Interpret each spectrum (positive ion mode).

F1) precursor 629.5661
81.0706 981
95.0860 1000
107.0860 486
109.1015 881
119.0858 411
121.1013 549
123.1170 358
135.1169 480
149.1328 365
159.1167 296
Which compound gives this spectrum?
Tentative formulas, best first: C45H73O+ (51% of fragment height). The first would be C45H72O as [M+H]+. If C45H73O+: fragment formulas: 149.1328 C11H17+, 119.0858 C9H11+, 109.1015 C8H13+, 107.0860 C8H11+, 95.0860 C7H11+, 81.0706 C6H9+.

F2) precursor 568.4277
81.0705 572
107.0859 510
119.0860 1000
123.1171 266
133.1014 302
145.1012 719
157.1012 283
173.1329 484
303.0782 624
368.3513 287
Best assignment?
Low-mass fragments fit 173.1329 C13H17+, 119.0860 C9H11+, 107.0859 C8H11+, 81.0705 C6H9+.

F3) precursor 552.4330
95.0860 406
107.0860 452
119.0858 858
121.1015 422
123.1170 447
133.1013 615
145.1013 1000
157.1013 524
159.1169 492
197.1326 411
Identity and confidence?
Low-mass fragments fit 119.0858 C9H11+, 107.0860 C8H11+, 95.0860 C7H11+.

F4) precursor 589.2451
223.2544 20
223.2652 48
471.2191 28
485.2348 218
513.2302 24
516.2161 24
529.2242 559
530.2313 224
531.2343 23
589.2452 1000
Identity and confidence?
Ion formula probably C35H33N4O5+.

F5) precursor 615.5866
81.0705 1000 C6H9+
93.0705 221 C7H9+
95.0861 640 C7H11+
107.0860 251 C8H11+
109.1015 465 C8H13+
121.1016 277
123.1173 282
135.1171 286
137.1326 243 C10H17+
149.1328 279 C11H17+
What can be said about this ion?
Ion formula probably C45H75+. Estimated probability 0.52.

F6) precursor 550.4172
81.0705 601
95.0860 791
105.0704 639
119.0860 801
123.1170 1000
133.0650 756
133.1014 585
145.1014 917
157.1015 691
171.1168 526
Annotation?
Low-mass fragments fit 119.0860 C9H11+, 105.0704 C8H9+, 95.0860 C7H11+, 81.0705 C6H9+.

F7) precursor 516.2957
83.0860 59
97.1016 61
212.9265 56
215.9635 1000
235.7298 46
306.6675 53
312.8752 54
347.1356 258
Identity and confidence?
Ion formula probably C29H42NO7+. Much of the strong signal is not assigned to this ion.

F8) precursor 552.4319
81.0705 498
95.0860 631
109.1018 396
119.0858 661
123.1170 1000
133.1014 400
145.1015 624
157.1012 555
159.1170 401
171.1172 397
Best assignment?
Low-mass fragments fit 145.1015 C11H13+, 119.0858 C9H11+, 109.1018 C8H13+, 95.0860 C7H11+, 81.0705 C6H9+.
